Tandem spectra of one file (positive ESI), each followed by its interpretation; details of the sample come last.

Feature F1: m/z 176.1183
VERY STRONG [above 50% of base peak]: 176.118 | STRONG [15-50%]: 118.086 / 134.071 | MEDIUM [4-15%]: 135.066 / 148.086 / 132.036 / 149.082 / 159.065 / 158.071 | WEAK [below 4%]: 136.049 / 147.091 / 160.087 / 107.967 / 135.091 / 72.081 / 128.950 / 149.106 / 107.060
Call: Tentative composition C10H14N3+. This spectrum alone may not be enough to confirm it. RT = 7.6 min

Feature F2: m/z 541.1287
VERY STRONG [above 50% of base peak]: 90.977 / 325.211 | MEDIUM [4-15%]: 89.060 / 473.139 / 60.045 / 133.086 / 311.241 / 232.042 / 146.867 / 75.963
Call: Fragments with one fitting formula: 133.086 C6H13O3+, 89.060 C4H9O2+, 60.045 C2H6NO+. RT = 7.9 min

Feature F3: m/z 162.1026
VERY STRONG [above 50% of base peak]: 162.102 [C9H12N3+ (precursor)] | MEDIUM [4-15%]: 88.040 / 134.072 [C7H8N3+ (C2H4 lost)] / 116.071 / 120.056 [C6H6N3+ (C3H6 lost)] / 118.086 / 135.092 [C8H11N2+ (HCN lost)] / 122.072 [C6H8N3+ (C3H4 lost)] | WEAK [below 4%]: 84.044 / 147.079 [C8H9N3+•] / 121.076 [C7H9N2+ (C2H3N lost)] / 145.075 [C9H9N2+ (NH3 lost)] / 135.066 / 121.051 / 119.060 [C7H7N2+ (C2H5N lost)] / 146.071 [C8H8N3+ (CH4 lost)] / 122.084 [C7H10N2+•] / 94.065 [C6H8N+ (C3H4N2 lost)]
Call: The ion is C9H12N3+. A better scan would help confirm this. RT = 7.5 min

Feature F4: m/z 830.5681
VERY STRONG [above 50% of base peak]: 146.982 [C2H5NaO4P+] / 86.096 [C5H12N+] | STRONG [15-50%]: 647.505 | MEDIUM [4-15%]: 184.074 / 95.086 [C7H11+] / 506.586 / 79.055 [C6H7+] / 300.986 / 136.983 / 67.944
Call: Ion C46H82NNaO8P+, likely [M+Na]+ of C46H82NO8P; structure open. Class: Glycerophospholipids. RT = 7.7 min

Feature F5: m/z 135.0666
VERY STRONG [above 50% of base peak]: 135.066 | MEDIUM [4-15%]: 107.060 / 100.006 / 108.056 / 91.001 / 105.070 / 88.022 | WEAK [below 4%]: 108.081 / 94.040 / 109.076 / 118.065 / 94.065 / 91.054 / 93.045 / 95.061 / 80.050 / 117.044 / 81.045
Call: Tentative composition C6H7N4+. RT = 7.7 min

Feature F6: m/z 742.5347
VERY STRONG [above 50% of base peak]: 146.982 [C2H5NaO4P+] | STRONG [15-50%]: 86.097 [C5H12N+] / 559.470 [C34H64NaO4+] / 71.086 [C5H11+] | MEDIUM [4-15%]: 57.070 [C4H9+] / 95.086 [C7H11+] / 683.463 [C36H69NaO8P+ (C3H9N lost)] / 537.489 [C34H65O4+] / 184.073 / 109.101 [C8H13+] | WEAK [below 4%]: 85.102 / 637.102 / 126.931 / 332.243
Call: Ion C39H78NNaO8P+, likely [M+Na]+ of C39H78NO8P; structure open. Class: Glycerophospholipids. RT = 7.9 min

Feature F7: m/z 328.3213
VERY STRONG [above 50% of base peak]: 62.061 [C2H8NO+] | STRONG [15-50%]: 328.322 [C20H42NO2+ (precursor)] | MEDIUM [4-15%]: 90.977 / 57.070 [C4H9+] / 81.071 [C6H9+]
Call: [M+H]+ of C20H41NO2; a weak lead is NAE 18:0, CCCCCCCCCCCCCCCCCC(=O)NCCO or something close to it. Class: Organonitrogen compounds. RT = 8.0 min.
Possible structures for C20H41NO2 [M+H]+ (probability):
NAE 18:0, CCCCCCCCCCCCCCCCCC(=O)NCCO 0.68
something else 0.32

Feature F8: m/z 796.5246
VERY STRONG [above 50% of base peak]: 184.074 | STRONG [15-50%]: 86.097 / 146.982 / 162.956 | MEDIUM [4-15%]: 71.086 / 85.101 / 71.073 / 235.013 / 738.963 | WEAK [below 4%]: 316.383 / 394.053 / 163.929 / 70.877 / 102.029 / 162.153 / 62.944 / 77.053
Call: Fragments with one fitting formula: 86.097 C5H12N+, 71.086 C5H11+. RT = 7.9 min

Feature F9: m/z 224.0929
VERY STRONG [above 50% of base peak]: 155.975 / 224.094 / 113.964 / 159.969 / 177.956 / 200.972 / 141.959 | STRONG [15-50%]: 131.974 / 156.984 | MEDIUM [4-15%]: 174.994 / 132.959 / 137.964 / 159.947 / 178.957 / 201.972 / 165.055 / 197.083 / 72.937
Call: Likely inorganic or metal-containing ion. RT = 7.6 min

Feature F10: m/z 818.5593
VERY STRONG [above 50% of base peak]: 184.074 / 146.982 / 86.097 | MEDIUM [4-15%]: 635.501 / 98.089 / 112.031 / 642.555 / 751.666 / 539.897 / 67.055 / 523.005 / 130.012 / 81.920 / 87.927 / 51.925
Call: Fragments with one fitting formula: 86.097 C5H12N+, 67.055 C5H7+. RT = 7.9 min
